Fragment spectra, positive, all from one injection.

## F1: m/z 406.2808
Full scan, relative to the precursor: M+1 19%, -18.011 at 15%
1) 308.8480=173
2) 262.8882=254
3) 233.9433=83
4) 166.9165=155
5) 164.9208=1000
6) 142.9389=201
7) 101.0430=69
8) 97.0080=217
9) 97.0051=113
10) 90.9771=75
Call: Ion formula probably C20H40NO7+. This spectrum alone may not be enough to confirm it. Some main peaks are unassigned, so the spectrum may be mixed. Retention time: 2024 s. Energy setting: 27.5.

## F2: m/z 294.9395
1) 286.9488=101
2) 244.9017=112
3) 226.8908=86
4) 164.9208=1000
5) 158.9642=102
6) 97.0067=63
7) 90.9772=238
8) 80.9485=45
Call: Likely inorganic or metal-containing ion. This scan alone may not settle the call. The spectrum may be mixed. Retention time: 2025 s. Energy setting: 27.5.

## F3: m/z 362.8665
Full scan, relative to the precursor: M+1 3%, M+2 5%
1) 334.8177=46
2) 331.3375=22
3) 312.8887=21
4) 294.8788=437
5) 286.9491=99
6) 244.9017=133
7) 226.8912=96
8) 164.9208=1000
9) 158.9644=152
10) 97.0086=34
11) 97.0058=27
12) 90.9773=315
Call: Likely inorganic or metal-containing ion. Retention time: 2025 s. Energy setting: 27.5.

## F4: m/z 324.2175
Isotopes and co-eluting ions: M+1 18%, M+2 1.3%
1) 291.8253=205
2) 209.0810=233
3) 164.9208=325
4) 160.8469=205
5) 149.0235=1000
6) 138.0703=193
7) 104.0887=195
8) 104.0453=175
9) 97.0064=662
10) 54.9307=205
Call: Ion formula probably C18H30NO4+. Some main peaks are unassigned, so the spectrum may be mixed. Retention time: 2026 s. Energy setting: 27.5.

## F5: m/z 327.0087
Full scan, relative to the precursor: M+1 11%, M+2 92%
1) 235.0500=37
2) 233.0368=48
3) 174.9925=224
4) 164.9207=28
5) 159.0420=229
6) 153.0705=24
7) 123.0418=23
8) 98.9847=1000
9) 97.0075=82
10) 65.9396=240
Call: Ion formula probably C9H19Cl3O4P+. Retention time: 2026 s. Energy setting: 27.5.

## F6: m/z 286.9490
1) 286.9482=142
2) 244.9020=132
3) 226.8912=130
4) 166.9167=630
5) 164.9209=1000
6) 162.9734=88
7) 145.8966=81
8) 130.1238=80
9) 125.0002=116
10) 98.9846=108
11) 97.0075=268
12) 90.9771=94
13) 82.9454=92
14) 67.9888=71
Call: Likely inorganic or metal-containing ion. The spectrum may be mixed. Retention time: 2026 s. Energy setting: 27.5.

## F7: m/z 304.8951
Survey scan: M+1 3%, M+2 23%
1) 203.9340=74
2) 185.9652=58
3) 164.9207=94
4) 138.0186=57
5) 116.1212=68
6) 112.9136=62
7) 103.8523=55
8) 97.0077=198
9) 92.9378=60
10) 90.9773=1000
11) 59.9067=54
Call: Likely inorganic or metal-containing ion. This scan alone may not settle the call. Retention time: 2026 s. Energy setting: 27.5.

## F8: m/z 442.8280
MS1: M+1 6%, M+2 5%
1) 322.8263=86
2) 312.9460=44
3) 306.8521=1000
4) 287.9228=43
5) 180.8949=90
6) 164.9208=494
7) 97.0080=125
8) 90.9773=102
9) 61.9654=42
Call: Likely inorganic or metal-containing ion. Retention time: 2027 s. Energy setting: 27.5.

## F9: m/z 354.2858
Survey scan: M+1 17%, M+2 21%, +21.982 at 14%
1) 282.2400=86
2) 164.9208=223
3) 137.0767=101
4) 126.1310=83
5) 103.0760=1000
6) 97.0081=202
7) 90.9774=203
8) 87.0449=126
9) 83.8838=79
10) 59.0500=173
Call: [M+NH4]+ of C17H36O6; best candidate, uncertain: CCCCOCCOCCOCOCCOCCOCCCC. This scan alone may not settle the call. Retention time: 2028 s. Energy setting: 27.5.
Peak assignments: 103.0760 C5H11O2+; 87.0449 C4H7O2+; 59.0500 C3H7O+
Chance of each structure for C17H36O6 [M+NH4]+: 56% CCCCOCCOCCOCOCCOCCOCCCC; 44% other

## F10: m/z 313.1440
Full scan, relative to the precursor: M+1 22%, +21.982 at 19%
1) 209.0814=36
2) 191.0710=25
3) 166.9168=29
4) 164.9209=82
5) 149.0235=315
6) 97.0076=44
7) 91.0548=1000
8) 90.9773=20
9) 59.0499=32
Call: Likely Benzyl butyl phthalate, CCCCOC(=O)c1ccccc1C(=O)OCc1ccccc1 or a close isomer (C19H20O4, [M+H]+). Class: Benzene and substituted derivatives. Retention time: 2028 s. Energy setting: 27.5.
Peak assignments: 149.0235 C8H5O3+; 91.0548 C7H7+
Chance of each structure for C19H20O4 [M+H]+: 81% Benzyl butyl phthalate, CCCCOC(=O)c1ccccc1C(=O)OCc1ccccc1; 19% other

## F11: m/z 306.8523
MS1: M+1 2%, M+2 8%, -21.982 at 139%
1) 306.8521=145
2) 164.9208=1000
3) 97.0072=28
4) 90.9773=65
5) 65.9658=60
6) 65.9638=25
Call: Likely inorganic or metal-containing ion. Retention time: 2028 s. Energy setting: 27.5.

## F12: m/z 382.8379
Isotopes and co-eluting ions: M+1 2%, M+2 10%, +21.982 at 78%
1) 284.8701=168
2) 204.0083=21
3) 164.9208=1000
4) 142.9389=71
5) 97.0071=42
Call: Likely inorganic or metal-containing ion. Retention time: 2028 s. Energy setting: 27.5.

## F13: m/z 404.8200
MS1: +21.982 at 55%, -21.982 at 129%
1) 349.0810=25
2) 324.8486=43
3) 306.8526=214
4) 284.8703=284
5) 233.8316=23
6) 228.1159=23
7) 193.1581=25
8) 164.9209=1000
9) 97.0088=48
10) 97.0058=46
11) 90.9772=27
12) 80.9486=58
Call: Likely inorganic or metal-containing ion. Retention time: 2029 s. Energy setting: 27.5.

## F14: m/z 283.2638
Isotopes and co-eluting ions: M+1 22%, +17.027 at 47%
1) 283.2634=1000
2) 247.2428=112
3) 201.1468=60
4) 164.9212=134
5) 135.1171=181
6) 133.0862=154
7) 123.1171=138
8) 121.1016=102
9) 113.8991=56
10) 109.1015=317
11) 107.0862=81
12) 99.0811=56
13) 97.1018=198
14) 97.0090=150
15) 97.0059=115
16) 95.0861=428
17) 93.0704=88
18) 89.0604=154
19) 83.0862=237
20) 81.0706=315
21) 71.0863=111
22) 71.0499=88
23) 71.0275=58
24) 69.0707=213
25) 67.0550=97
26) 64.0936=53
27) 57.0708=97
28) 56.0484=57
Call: C18H35O2+; most likely C18H34O2 as [M+H]+. No structure assigned. Retention time: 2029 s. Energy setting: 27.5.
Peak assignments: 283.2634 precursor; 247.2428 C18H31+ (loss of 2 H2O); 135.1171 C10H15+; 123.1171 C9H15+; 121.1016 C9H13+; 109.1015 C8H13+; 107.0862 C8H11+; 99.0811 C6H11O+; 97.1018 C7H13+; 95.0861 C7H11+; 93.0704 C7H9+; 83.0862 C6H11+; 81.0706 C6H9+; 71.0863 C5H11+; 71.0499 C4H7O+; 69.0707 C5H9+; 67.0550 C5H7+; 57.0708 C4H9+

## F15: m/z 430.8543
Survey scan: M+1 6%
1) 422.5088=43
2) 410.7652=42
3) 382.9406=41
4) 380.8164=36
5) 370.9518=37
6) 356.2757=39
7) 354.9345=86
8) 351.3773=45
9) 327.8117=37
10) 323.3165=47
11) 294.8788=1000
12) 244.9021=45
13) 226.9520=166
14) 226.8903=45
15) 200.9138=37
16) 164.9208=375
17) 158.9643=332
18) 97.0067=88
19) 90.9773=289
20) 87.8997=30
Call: Likely inorganic or metal-containing ion. Retention time: 2029 s. Energy setting: 27.5.

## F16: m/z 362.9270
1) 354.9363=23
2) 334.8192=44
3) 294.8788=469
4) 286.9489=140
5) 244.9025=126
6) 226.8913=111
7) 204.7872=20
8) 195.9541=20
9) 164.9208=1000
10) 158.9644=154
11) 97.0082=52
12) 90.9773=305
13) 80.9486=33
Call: Likely inorganic or metal-containing ion. The spectrum may be mixed. Retention time: 2030 s. Energy setting: 27.5.

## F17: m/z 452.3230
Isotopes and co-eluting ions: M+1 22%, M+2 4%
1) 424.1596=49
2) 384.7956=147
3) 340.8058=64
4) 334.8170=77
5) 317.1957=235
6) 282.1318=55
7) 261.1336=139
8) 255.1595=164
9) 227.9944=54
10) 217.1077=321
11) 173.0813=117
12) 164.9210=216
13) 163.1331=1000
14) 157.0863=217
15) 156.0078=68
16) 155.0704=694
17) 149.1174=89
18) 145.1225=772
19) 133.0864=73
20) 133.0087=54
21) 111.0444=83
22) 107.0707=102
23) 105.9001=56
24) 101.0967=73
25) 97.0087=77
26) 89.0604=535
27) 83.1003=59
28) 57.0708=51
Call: [M+NH4]+ of C22H42O8; best candidate, uncertain: Bis[2-(2-butoxyethoxy)ethyl] hexandioate, CCCCOCCOCCOC(=O)CCCCC(=O)OCCOCCOCCCC. Retention time: 2031 s. Energy setting: 27.5.
Peak assignments: 217.1077 C10H17O5+; 173.0813 C8H13O4+; 163.1331 C8H19O3+; 157.0863 C8H13O3+; 155.0704 C8H11O3+; 149.1174 C7H17O3+; 145.1225 C8H17O2+; 133.0864 C6H13O3+; 111.0444 C6H7O2+; 107.0707 C4H11O3+; 101.0967 C6H13O+; 89.0604 C4H9O2+; 57.0708 C4H9+
Chance of each structure for C22H42O8 [M+NH4]+: 69% Bis[2-(2-butoxyethoxy)ethyl] hexandioate, CCCCOCCOCCOC(=O)CCCCC(=O)OCCOCCOCCCC; 31% other

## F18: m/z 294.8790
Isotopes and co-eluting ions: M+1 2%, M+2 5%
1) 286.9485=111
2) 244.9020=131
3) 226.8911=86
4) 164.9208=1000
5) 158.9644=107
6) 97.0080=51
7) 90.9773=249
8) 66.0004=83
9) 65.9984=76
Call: Likely inorganic or metal-containing ion. Retention time: 2031 s. Energy setting: 27.5.

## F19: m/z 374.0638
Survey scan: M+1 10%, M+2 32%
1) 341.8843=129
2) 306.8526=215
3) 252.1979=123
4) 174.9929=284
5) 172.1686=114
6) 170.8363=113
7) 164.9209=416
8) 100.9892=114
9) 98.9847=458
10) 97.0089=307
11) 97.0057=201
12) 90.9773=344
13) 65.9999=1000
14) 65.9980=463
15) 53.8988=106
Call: Likely inorganic or metal-containing ion. This scan alone may not settle the call. Retention time: 2031 s. Energy setting: 27.5.

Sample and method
Organism or sample type: Homo sapiens
Acquired on: Thermo Q Exactive Orbitrap
Run details: material: Adipocyte spheroids; treatment: adipogenic differentiation cocktail; extract: ACN phase; method: ACN phase; reversed phase C18; positive mode; time: day 12; strain: TERT-hWA
Dataset: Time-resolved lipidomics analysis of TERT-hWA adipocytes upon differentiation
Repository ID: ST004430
